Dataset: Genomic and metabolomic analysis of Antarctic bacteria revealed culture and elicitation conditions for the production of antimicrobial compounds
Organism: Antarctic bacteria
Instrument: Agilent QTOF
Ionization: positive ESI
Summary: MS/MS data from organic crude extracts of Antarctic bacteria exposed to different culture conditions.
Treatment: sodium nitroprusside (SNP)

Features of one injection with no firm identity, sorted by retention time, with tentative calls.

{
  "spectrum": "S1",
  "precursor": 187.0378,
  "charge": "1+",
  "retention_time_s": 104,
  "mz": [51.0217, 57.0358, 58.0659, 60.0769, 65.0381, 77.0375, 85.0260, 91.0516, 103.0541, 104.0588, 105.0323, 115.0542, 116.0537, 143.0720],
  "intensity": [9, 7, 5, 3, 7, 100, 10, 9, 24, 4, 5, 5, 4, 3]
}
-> Composition C11H7O3+; not identified further.

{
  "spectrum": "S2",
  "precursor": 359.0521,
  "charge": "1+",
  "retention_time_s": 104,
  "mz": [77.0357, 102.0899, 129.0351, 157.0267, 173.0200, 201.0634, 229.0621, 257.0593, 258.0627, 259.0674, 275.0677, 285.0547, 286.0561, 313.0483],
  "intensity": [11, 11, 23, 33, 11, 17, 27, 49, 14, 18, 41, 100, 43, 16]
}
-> Mass differences fit CH2O2 to 313.0483, C2H2O3 to 285.0547. Formula candidates: C13H15N2O8S+ (score 0.53, explains 97%). Top candidate: [M+H]+ of C13H14N2O8S. If C13H15N2O8S+: assigned ions: 313.0483 C12H13N2O6S+, 285.0547 C11H13N2O5S+, 257.0593 C10H13N2O4S+, 201.0634 C11H9N2O2+, 173.0200 C5H5N2O5+, 129.0351 C6H9OS+.

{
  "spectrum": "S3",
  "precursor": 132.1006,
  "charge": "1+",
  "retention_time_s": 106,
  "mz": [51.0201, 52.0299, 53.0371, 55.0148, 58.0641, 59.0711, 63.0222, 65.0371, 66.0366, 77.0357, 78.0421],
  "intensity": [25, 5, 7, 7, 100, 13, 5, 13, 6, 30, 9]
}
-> C6H14NO2+; most likely C6H13NO2 as [M+H]+. No structure assigned. (p = 0.87).
Peak formulas, by exact mass: m/z 53.0371 C4H5+ (C2H9NO2 lost) | m/z 58.0641 C3H8N+ (C3H6O2 lost) | m/z 63.0222 C5H3+ (CH11NO2 lost) | m/z 65.0371 C5H5+ (CH9NO2 lost)
Ranked candidates for C6H13NO2 [M+H]+: Alanine betaine, CC(C(=O)[O-])[N+](C)(C)C: 10% | not listed: 90%

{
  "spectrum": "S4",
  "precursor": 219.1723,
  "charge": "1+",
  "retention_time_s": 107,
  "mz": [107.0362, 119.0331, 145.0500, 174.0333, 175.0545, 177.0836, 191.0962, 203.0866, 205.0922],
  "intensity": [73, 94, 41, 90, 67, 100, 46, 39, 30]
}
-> Composition C15H23O+; not identified further. This scan alone may not settle the call.

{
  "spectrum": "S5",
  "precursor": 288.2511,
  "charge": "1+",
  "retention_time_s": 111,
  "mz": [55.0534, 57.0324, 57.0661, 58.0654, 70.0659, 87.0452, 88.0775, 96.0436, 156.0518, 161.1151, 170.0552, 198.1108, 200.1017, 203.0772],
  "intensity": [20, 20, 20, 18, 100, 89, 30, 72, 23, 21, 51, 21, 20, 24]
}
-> C16H34NO3+; most likely C16H33NO3 as [M+H]+. No structure assigned. (p = 0.82).
Peak formulas, by exact mass: m/z 55.0534 C4H7+ | m/z 57.0324 C3H5O+ | m/z 58.0654 C3H8N+ | m/z 70.0659 C4H8N+ | m/z 87.0452 C4H7O2+ | m/z 96.0436 C5H6NO+ (C11H28O2 lost) | m/z 161.1151 C8H17O3+ (C8H17N lost)
Ranked candidates for C16H33NO3 [M+H]+: Lauryl diethanolamide, CCCCCCCCCCCC(=O)N(CCO)CCO: 10% | not listed: 90%

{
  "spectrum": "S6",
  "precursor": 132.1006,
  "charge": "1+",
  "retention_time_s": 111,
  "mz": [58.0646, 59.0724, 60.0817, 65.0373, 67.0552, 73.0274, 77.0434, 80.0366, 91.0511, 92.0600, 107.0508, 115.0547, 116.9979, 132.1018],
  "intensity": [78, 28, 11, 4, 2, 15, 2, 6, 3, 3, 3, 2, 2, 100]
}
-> C6H14NO2+; most likely C6H13NO2 as [M+H]+. No structure assigned. (p = 0.88).
Peak formulas, by exact mass: m/z 58.0646 C3H8N+ (C3H6O2 lost) | m/z 60.0817 C3H10N+ (C3H4O2 lost) | m/z 65.0373 C5H5+ (CH9NO2 lost) | m/z 73.0274 C3H5O2+ (C3H9N lost) | m/z 132.1018 C6H14NO2+ (precursor)
Ranked candidates for C6H13NO2 [M+H]+: Beta-alanine betaine, C[N+](C)(C)CCC(=O)[O-]: 55% | not listed: 45%

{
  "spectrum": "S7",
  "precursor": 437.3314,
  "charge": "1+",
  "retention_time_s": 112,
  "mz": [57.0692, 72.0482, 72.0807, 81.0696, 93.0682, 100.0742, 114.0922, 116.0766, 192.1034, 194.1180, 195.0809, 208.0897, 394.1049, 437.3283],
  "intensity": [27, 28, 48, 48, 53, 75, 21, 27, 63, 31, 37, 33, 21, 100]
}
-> By mass alone: 114.0922 C6H12NO+, 72.0807 C4H10N+, 57.0692 C4H9+.

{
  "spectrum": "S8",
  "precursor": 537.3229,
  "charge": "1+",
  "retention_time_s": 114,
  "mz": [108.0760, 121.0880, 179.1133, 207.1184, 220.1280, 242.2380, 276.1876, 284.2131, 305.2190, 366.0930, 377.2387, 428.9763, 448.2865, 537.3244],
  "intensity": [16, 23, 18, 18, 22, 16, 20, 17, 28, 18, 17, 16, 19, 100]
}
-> Not annotated.

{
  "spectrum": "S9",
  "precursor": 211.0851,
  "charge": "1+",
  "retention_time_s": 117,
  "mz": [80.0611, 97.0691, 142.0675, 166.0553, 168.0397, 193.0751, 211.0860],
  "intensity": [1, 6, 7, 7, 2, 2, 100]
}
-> Composition C13H11N2O+; not identified further. This scan alone may not settle the call.

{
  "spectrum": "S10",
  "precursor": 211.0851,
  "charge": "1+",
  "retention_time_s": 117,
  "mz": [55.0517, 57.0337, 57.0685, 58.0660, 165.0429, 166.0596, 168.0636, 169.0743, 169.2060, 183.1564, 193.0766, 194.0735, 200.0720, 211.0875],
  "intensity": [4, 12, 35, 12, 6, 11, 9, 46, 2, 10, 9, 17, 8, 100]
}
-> C13H11N2O+; most likely C13H10N2O as [M+H]+. No structure assigned.

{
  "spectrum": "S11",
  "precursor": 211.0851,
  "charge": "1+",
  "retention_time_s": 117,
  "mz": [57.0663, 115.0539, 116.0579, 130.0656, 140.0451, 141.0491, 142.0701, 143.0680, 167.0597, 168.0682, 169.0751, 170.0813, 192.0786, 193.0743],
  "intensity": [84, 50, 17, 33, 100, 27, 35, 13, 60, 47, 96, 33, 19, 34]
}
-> Composition C13H11N2O+; not identified further. This scan alone may not settle the call. Much of the strong signal is not assigned to this ion.

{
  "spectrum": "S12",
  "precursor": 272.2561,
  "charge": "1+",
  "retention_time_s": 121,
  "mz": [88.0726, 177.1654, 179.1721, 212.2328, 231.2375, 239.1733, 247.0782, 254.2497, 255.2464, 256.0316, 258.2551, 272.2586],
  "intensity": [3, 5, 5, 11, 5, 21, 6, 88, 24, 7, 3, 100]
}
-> Composition C16H34NO2+; not identified further. This scan alone may not settle the call.

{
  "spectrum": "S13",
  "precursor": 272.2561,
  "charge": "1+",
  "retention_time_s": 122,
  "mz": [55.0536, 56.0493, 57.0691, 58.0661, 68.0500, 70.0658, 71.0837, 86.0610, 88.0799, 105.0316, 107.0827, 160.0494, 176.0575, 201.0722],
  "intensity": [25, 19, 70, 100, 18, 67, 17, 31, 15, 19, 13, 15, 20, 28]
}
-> C16H34NO2+; most likely C16H33NO2 as [M+H]+. No structure assigned. (p = 0.86).
Peak formulas, by exact mass: m/z 55.0536 C4H7+ | m/z 56.0493 C3H6N+ | m/z 57.0691 C4H9+ | m/z 58.0661 C3H8N+ | m/z 68.0500 C4H6N+ | m/z 70.0658 C4H8N+ | m/z 71.0837 C5H11+ | m/z 86.0610 C4H8NO+ (C12H26O lost)
Ranked candidates for C16H33NO2 [M+H]+: delmopinol, CCCC(CCC)CCCC1COCCN1CCO: 20% | not listed: 80%

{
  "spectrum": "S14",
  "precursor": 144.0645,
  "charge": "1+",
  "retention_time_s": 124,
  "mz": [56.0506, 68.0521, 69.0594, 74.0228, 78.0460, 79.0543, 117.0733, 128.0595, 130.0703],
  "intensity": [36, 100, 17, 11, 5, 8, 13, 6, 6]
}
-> C6H10NO3+; most likely C6H9NO3 as [M+H]+. No structure assigned. Much of the strong signal is not assigned to this ion.

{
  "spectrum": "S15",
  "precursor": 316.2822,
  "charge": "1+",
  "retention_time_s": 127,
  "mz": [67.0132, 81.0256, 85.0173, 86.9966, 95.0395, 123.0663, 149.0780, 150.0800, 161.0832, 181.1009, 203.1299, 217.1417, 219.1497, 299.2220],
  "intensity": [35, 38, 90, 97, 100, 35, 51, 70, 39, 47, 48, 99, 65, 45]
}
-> Composition C18H38NO3+; not identified further. This scan alone may not settle the call.

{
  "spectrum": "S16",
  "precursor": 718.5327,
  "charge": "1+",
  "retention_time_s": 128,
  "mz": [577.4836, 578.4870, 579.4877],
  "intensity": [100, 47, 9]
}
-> C39H77NO8P+; most likely C39H76NO8P as [M+H]+. No structure assigned. Likely class: Glycerophospholipids. This scan alone may not settle the call. (p = 0.89).
Peak formulas, by exact mass: m/z 577.4836 C36H65O5+ (C3H12NO3P lost)

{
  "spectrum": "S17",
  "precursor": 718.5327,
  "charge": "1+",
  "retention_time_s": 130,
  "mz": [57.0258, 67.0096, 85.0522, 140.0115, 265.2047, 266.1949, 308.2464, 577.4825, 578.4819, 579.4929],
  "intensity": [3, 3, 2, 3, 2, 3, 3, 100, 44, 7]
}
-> Composition C39H77NO8P+; not identified further. Likely class: Glycerophospholipids. This scan alone may not settle the call. (p = 0.97).
Peak formulas, by exact mass: m/z 577.4825 C36H65O5+ (C3H12NO3P lost)

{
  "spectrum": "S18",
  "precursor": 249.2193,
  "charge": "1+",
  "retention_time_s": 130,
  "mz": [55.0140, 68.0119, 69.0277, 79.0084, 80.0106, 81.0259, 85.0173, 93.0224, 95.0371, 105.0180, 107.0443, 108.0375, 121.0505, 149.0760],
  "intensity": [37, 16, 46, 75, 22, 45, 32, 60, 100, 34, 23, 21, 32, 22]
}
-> Unassigned.

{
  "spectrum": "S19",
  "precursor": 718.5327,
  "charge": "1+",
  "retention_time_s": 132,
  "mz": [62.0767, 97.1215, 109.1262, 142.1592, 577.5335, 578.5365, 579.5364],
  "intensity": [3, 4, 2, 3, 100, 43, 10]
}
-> C39H77NO8P+; most likely C39H76NO8P as [M+H]+. No structure assigned. Likely class: Glycerophospholipids. This scan alone may not settle the call. (p = 0.91).
Peak formulas, by exact mass: m/z 577.5335 C34H74O4P+ (C5H3NO4 lost) | m/z 579.5364 C37H71O4+ (C2H6NO4P lost)

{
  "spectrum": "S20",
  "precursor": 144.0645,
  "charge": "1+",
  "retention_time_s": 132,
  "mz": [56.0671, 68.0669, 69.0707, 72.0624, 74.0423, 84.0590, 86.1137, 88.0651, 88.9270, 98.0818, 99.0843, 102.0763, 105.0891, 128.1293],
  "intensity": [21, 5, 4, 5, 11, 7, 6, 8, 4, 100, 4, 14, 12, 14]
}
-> Ion formula probably C6H10NO3+. This scan alone may not settle the call.

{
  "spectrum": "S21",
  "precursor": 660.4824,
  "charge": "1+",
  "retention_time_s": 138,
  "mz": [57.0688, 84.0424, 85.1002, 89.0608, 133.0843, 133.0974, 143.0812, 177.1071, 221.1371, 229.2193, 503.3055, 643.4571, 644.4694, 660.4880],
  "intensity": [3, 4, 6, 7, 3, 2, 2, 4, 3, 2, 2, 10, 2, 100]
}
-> C32H70NO12+; most likely C32H66O12 as [M+NH4]+. No structure assigned. This scan alone may not settle the call. (p = 0.73).
Peak formulas, by exact mass: m/z 57.0688 C4H9+ | m/z 85.1002 C6H13+ | m/z 89.0608 C4H9O2+ | m/z 133.0843 C6H13O3+ | m/z 221.1371 C10H21O5+ | m/z 503.3055 C22H47O12+ (C10H23N lost) | m/z 643.4571 C32H67O12+ (NH3 lost) | m/z 660.4880 C32H70NO12+ (precursor)
Ranked candidates for C32H66O12 [M+NH4]+: CCCCCCCCCCOCCOCCOCCOCCOCCOCCOCCOCCOCCOCCOCCO: 25% | not listed: 75%

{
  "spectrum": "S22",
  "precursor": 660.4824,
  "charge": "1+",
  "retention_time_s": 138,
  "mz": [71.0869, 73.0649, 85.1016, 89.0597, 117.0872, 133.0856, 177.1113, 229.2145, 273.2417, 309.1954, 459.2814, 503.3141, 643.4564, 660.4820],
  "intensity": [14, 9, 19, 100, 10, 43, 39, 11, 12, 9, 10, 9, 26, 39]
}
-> Tentatively CCCCCCCCCCOCCOCCOCCOCCOCCOCCOCCOCCOCCOCCOCCO or a related isomer (C32H66O12, [M+NH4]+). Likely class: Organooxygen compounds. (p = 0.51).
Peak formulas, by exact mass: m/z 71.0869 C5H11+ | m/z 73.0649 C4H9O+ | m/z 85.1016 C6H13+ | m/z 89.0597 C4H9O2+ | m/z 133.0856 C6H13O3+ | m/z 177.1113 C8H17O4+ | m/z 229.2145 C14H29O2+ | m/z 273.2417 C16H33O3+ | m/z 459.2814 C20H43O11+ | m/z 643.4564 C32H67O12+ (NH3 lost) | m/z 660.4820 C32H70NO12+ (precursor)
Ranked candidates for C32H66O12 [M+NH4]+: CCCCCCCCCCOCCOCCOCCOCCOCCOCCOCCOCCOCCOCCOCCO: 44% | not listed: 56%

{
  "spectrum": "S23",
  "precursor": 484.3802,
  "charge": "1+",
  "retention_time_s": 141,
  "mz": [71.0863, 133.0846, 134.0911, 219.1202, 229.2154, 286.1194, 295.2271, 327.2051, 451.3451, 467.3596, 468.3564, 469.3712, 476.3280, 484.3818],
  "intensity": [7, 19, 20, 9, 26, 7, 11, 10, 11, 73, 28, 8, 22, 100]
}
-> Ion formula probably C24H54NO8+. This scan alone may not settle the call. (p = 0.74).
Peak formulas, by exact mass: m/z 71.0863 C5H11+ | m/z 133.0846 C6H13O3+ | m/z 219.1202 C10H19O5+ | m/z 229.2154 C14H29O2+ | m/z 467.3596 C24H51O8+ (NH3 lost) | m/z 468.3564 C23H50NO8+ (CH4 lost) | m/z 484.3818 C24H54NO8+ (precursor)

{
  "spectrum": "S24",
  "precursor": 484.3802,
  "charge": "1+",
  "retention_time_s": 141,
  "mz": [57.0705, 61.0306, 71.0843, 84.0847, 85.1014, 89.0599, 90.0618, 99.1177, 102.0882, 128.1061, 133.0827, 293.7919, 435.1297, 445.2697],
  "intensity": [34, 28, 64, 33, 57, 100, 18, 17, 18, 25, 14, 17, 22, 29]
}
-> Composition C24H54NO8+; not identified further. Likely class: Organooxygen compounds. This scan alone may not settle the call. (p = 0.91).
Peak formulas, by exact mass: m/z 57.0705 C4H9+ | m/z 71.0843 C5H11+ | m/z 85.1014 C6H13+ | m/z 89.0599 C4H9O2+ | m/z 99.1177 C7H15+

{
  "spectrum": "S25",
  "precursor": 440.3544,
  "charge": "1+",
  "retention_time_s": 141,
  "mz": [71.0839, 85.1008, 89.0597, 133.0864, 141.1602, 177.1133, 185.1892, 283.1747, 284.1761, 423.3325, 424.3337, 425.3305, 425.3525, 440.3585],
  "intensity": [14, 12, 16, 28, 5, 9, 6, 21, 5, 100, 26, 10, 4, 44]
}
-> Tentatively CCCCCCCCCCOCCOCCOCCOCCOCCOCCO or a related isomer (C22H46O7, [M+NH4]+). Likely class: Organooxygen compounds. (p = 0.60).
Peak formulas, by exact mass: m/z 71.0839 C5H11+ | m/z 85.1008 C6H13+ | m/z 89.0597 C4H9O2+ | m/z 133.0864 C6H13O3+ | m/z 177.1133 C8H17O4+ | m/z 185.1892 C12H25O+ | m/z 283.1747 C12H27O7+ (C10H23N lost) | m/z 423.3325 C22H47O7+ (NH3 lost) | m/z 440.3585 C22H50NO7+ (precursor)
Ranked candidates for C22H46O7 [M+NH4]+: CCCCCCCCCCOCCOCCOCCOCCOCCOCCO: 60% | CC(C)CCCCCCCOCCOCCOCCOCCOCCOCCO: 5% | CCCCCC(CCC)COCCOCCOCCOCCOCCOCCO: 3% | not listed: 32%

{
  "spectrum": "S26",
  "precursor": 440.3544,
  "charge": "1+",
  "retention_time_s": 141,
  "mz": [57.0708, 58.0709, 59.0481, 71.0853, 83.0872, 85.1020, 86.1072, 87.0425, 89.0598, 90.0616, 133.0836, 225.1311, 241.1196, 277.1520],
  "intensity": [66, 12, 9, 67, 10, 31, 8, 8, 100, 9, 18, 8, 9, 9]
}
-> Tentatively CCCCCCCCCCOCCOCCOCCOCCOCCOCCO or a related isomer (C22H46O7, [M+NH4]+). Likely class: Organooxygen compounds. (p = 0.51).
Peak formulas, by exact mass: m/z 57.0708 C4H9+ | m/z 59.0481 C3H7O+ | m/z 71.0853 C5H11+ | m/z 85.1020 C6H13+ | m/z 87.0425 C4H7O2+ | m/z 89.0598 C4H9O2+ | m/z 225.1311 C9H21O6+
Ranked candidates for C22H46O7 [M+NH4]+: CCCCCCCCCCOCCOCCOCCOCCOCCOCCO: 51% | CC(C)CCCCCCCOCCOCCOCCOCCOCCOCCO: 5% | not listed: 44%

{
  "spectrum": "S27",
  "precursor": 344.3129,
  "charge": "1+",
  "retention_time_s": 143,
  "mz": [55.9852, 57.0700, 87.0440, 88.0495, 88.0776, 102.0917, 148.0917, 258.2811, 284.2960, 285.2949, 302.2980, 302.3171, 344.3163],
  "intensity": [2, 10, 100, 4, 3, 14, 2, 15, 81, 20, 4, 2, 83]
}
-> C20H42NO3+; most likely C20H41NO3 as [M+H]+. No structure assigned. (p = 0.88).
Peak formulas, by exact mass: m/z 57.0700 C4H9+ | m/z 87.0440 C4H7O2+ | m/z 102.0917 C5H12NO+ | m/z 284.2960 C18H38NO+ (C2H4O2 lost) | m/z 344.3163 C20H42NO3+ (precursor)
Ranked candidates for C20H41NO3 [M+H]+: CCCCCCCCCCCCCCN(CCO)CCOC(C)=O (in silico): 19% | not listed: 81%

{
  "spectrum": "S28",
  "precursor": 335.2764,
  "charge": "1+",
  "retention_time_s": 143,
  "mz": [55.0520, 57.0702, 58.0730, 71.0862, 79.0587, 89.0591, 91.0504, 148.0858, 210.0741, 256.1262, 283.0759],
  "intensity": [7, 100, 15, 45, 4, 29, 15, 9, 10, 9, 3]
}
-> C18H39O5+; most likely C18H38O5 as [M+H]+. No structure assigned. Likely class: Organooxygen compounds. This scan alone may not settle the call. (p = 0.81).
Peak formulas, by exact mass: m/z 57.0702 C4H9+ | m/z 71.0862 C5H11+
Ranked candidates for C18H38O5 [M+H]+: 2-[2-[2-(2-decoxyethoxy)ethoxy]ethoxy]ethanol, CCCCCCCCCCOCCOCCOCCOCCO: 13% | 1-[2-[2-[2-(2-butoxyethoxy)ethoxy]ethoxy]ethoxy]hexane, CCCCCCOCCOCCOCCOCCOCCCC: 4% | not listed: 83%

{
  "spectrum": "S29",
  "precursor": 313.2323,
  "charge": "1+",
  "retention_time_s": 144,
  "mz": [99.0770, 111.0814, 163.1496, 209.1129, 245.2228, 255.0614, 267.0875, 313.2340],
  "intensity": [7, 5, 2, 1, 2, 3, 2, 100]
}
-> Composition C16H34NaO4+; not identified further. This ion alone may not settle the call.
